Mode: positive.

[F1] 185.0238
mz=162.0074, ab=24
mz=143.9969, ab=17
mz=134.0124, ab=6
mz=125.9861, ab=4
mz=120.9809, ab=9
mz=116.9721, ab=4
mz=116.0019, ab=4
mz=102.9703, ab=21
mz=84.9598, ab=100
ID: Likely calcium adduct ion: CaC5H9N2O3+. (p = 0.93). Retention time: 219 s.

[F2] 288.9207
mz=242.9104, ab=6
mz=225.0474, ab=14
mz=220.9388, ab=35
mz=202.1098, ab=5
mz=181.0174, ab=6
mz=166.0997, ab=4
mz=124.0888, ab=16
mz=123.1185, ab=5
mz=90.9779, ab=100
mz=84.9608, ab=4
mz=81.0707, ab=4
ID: Reads as inorganic or metal-containing ion. (p = 0.80). Retention time: 219 s.

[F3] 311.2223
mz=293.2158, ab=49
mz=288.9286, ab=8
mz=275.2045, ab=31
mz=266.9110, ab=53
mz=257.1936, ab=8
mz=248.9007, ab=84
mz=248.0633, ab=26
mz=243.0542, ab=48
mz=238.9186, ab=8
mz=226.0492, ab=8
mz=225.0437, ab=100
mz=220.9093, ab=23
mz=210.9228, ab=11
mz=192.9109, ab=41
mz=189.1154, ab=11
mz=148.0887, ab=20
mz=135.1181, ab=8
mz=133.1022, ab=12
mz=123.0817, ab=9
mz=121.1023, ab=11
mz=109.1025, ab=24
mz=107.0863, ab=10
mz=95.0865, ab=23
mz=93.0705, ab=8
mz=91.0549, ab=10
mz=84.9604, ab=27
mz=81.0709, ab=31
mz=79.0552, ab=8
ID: The ion is C18H31O4+. This scan alone may not settle the call. Some main peaks are unassigned, so the spectrum may be mixed. Retention time: 219 s.

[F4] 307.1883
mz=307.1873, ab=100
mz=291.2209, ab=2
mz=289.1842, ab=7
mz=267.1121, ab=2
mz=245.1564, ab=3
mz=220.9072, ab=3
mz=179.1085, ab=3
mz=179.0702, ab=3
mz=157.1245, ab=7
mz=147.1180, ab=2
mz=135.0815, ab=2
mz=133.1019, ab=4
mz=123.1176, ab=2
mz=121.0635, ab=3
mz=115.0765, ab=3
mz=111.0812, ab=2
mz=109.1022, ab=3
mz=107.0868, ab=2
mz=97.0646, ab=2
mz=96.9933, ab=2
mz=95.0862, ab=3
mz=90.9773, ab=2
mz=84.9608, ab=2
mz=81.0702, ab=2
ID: Small ions: 123.1176 C9H15+, 115.0765 C6H11O2+, 111.0812 C7H11O+, 109.1022 C8H13+, 95.0862 C7H11+, 81.0702 C6H9+. Retention time: 220 s.

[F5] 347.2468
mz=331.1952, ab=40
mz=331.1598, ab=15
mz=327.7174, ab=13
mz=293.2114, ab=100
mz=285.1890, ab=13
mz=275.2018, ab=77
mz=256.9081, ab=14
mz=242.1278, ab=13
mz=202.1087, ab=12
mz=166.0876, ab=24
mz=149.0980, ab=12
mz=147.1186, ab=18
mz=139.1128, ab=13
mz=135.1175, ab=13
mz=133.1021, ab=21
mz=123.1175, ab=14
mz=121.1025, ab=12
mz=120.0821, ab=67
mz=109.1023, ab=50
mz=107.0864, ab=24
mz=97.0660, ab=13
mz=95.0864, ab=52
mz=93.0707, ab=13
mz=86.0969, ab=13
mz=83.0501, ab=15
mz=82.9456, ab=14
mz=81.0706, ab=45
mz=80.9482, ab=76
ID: Small ions: 139.1128 C9H15O+, 135.1175 C10H15+, 133.1021 C10H13+, 123.1175 C9H15+, 120.0821 C8H10N+, 109.1023 C8H13+, 107.0864 C8H11+, 97.0660 C6H9O+, 95.0864 C7H11+, 93.0707 C7H9+, 86.0969 C5H12N+, 83.0501 C5H7O+, 81.0706 C6H9+. Retention time: 221 s.

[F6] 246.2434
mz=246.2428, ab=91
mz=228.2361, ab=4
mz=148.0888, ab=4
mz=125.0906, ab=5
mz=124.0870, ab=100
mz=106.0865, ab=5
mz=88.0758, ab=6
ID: The ion is C14H32NO2+. Retention time: 221 s.

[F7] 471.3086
mz=471.3070, ab=100, label=precursor
mz=447.3474, ab=3
mz=424.3157, ab=3
mz=372.2227, ab=14
mz=371.2177, ab=50, label=C18H31N2O6+
mz=331.1874, ab=13, label=C15H27N2O6+
mz=325.2248, ab=3
mz=324.2167, ab=20, label=C18H30NO4+
mz=302.1977, ab=2, label=C15H28NO5+
mz=203.1130, ab=3
mz=202.1076, ab=35, label=C9H16NO4+
mz=184.1720, ab=3
mz=173.1196, ab=2
mz=162.0783, ab=15, label=C9H10N2O+•
mz=145.1023, ab=2, label=C11H13+
mz=145.0513, ab=9, label=C9H7NO+•
mz=140.0693, ab=3
mz=131.0717, ab=2
mz=125.0968, ab=3, label=C8H13O+
mz=123.1168, ab=21, label=C9H15+
mz=115.0755, ab=23, label=C6H11O2+
mz=107.0865, ab=3, label=C8H11+
mz=97.0654, ab=6, label=C6H9O+
mz=95.0860, ab=2, label=C7H11+
mz=84.0816, ab=2, label=C5H10N+
mz=84.0449, ab=4, label=C4H6NO+
mz=83.0860, ab=2, label=C6H11+
mz=81.0707, ab=9, label=C6H9+
ID: Tentative composition C24H43N2O7+. (p = 0.78). Retention time: 221 s.

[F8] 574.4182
mz=191.1280, ab=14, label=C9H19O4+
mz=134.0893, ab=8
mz=133.0860, ab=100, label=C6H13O3+
mz=95.0864, ab=6, label=C7H11+
mz=89.0598, ab=63, label=C4H9O2+
mz=87.0451, ab=5, label=C4H7O2+
mz=81.0708, ab=7, label=C6H9+
ID: Ion C27H60NO11+, likely [M+NH4]+ of C27H56O11; structure open. (p = 0.89). Retention time: 221 s.
Candidates for C27H56O11 [M+NH4]+, with the chance of each: 0.14 CC(CO)OCC(C)OCC(C)OCC(C)OCC(C)OCC(C)OCC(C)OCCOCCOCCO (in silico) | 0.86 not listed

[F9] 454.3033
mz=413.2744, ab=12, label=C19H41O9+
mz=132.0747, ab=7
mz=131.0704, ab=100, label=C6H11O3+
mz=115.0766, ab=9, label=C6H11O2+
mz=103.0765, ab=12, label=C5H11O2+
ID: Tentative composition C21H44NO9+. (p = 0.66). Retention time: 222 s.

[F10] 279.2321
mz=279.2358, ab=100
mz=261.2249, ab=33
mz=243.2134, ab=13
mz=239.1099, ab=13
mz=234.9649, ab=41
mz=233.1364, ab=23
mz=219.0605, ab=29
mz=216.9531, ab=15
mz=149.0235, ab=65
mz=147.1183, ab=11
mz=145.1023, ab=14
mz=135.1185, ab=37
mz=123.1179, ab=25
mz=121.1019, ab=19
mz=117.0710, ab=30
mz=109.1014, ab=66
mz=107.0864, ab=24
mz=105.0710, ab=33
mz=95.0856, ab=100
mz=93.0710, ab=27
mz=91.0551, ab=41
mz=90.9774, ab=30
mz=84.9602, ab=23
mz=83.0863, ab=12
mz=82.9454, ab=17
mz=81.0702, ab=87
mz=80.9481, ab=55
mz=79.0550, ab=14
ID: Formula candidates: C18H31O2+ 0.88. Under C18H31O2+: fragment formulas: 145.1023 C11H13+, 123.1179 C9H15+, 121.1019 C9H13+, 117.0710 C9H9+, 109.1014 C8H13+, 107.0864 C8H11+, 105.0710 C8H9+, 95.0856 C7H11+, 93.0710 C7H9+, 91.0551 C7H7+, 83.0863 C6H11+, 81.0702 C6H9+, 79.0550 C6H7+. Retention time: 224 s.

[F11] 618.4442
mz=235.1568, ab=9
mz=178.1177, ab=4
mz=177.1126, ab=50, label=C8H17O4+
mz=133.0860, ab=32, label=C6H13O3+
mz=117.0922, ab=5, label=C6H13O2+
mz=89.0598, ab=100, label=C4H9O2+
mz=87.0447, ab=5, label=C4H7O2+
ID: Ion C29H64NO12+, likely [M+NH4]+ of C29H60O12; structure open. Likely class: Organooxygen compounds. (p = 0.89). Retention time: 224 s.
Candidates for C29H60O12 [M+NH4]+, with the chance of each: 0.10 CC(CO)OCC(C)OCC(C)OCC(C)OCC(C)OCC(C)OCC(C)OCCOCCOCCOCCO (in silico) | 0.90 not listed

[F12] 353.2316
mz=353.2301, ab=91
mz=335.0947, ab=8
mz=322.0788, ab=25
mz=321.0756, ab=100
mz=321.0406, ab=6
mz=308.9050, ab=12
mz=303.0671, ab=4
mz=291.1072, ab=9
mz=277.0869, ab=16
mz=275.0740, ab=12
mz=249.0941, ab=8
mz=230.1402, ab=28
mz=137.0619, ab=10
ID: Tentative composition C20H33O5+. This scan alone may not settle the call. Some main peaks are unassigned, so the spectrum may be mixed. Retention time: 225 s.

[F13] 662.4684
mz=221.1422, ab=10, label=C13H19NO2+•
mz=177.1148, ab=9
mz=136.0618, ab=25
mz=133.0860, ab=100, label=C6H13O3+
mz=89.0598, ab=80, label=C4H9O2+
mz=87.0448, ab=9, label=C4H7O2+
ID: Ion C31H68NO13+, likely [M+NH4]+ of C31H64O13; structure open. (p = 0.74). Retention time: 226 s.
Candidates for C31H64O13 [M+NH4]+, with the chance of each: 0.19 CCCCCCCOCCOCCOCCOCCOCCOCCOCCOCCOCCOCCOCCOCCO | 0.07 CC(CO)OCC(C)OCC(C)OCC(C)OCC(C)OCC(C)OCC(C)OCCOCCOCCOCCOCCO (in silico) | 0.74 not listed

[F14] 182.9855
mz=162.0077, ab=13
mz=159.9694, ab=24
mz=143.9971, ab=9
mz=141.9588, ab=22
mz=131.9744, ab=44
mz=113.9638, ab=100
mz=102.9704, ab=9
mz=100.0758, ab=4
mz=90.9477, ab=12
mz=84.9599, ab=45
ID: Reads as inorganic or metal-containing ion. (p = 0.80). Retention time: 226 s.

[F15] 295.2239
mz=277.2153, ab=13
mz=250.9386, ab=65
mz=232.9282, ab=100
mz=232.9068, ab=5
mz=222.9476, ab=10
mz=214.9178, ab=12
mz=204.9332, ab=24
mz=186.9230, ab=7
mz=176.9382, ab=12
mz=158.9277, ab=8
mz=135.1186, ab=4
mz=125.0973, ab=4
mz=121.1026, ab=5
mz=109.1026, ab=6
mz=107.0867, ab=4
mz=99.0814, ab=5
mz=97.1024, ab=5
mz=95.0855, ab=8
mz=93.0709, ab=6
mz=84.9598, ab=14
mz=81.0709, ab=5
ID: Small ions: 99.0814 C6H11O+, 95.0855 C7H11+, 93.0709 C7H9+. Retention time: 227 s.

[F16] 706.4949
mz=640.8945, ab=5
mz=283.1797, ab=6
mz=236.1536, ab=6
mz=177.1143, ab=29, label=C11H15NO+•
mz=133.0860, ab=57, label=C6H13O3+
mz=131.0709, ab=6, label=C6H11O3+
mz=96.1118, ab=4
mz=92.9817, ab=5, label=CHO5+
mz=89.0598, ab=100, label=C4H9O2+
mz=87.0447, ab=8, label=C4H7O2+
ID: Tentative composition C33H72NO14+. (p = 0.77). Retention time: 229 s.

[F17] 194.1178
mz=194.1176, ab=100, label=precursor
mz=178.0499, ab=4
mz=150.0546, ab=3, label=C8H8NO2+
mz=136.0475, ab=6
mz=135.0441, ab=52, label=C8H7O2+
mz=131.9744, ab=9
mz=113.9637, ab=16
mz=107.0492, ab=3, label=C7H7O+
ID: Tentative composition C11H16NO2+. (p = 0.79). Retention time: 229 s.

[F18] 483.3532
mz=447.3467, ab=14
mz=233.1783, ab=7
mz=175.1330, ab=29, label=C9H19O3+
mz=118.0959, ab=7
mz=117.0911, ab=100, label=C6H13O2+
mz=115.0756, ab=8, label=C6H11O2+
mz=99.0815, ab=4, label=C6H11O+
ID: [M+H]+ of C24H50O9; best candidate, uncertain: PPG (8), CC(O)COC(C)COC(C)COC(C)COC(C)COC(C)COC(C)COC(C)CO. (p = 0.62). Retention time: 229 s.
Candidates for C24H50O9 [M+H]+, with the chance of each: 0.62 PPG (8), CC(O)COC(C)COC(C)COC(C)COC(C)COC(C)COC(C)COC(C)CO | 0.06 CC(O)COC(C)COC(C)COC(C)COCC(C)OCC(C)OCC(C)OCC(C)O | 0.06 OCCCOCCCOCCCOCCCOCCCOCCCOCCCOCCCO | 0.26 not listed

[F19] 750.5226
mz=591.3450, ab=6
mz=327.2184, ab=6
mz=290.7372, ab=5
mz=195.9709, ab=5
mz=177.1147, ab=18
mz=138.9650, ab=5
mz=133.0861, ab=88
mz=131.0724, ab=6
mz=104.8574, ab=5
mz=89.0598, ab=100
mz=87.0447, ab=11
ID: Small ions: 89.0598 C4H9O2+, 87.0447 C4H7O2+. Retention time: 229 s.

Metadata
Sample origin: Zea mays
Mass spectrometer: Q-Exactive
Preparation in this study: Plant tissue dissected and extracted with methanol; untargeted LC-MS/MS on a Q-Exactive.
Extract: methanol
Treatment: untreated control
Material: corn plant tissue
Data set: Corn-Bacillus Interaction V
Tags: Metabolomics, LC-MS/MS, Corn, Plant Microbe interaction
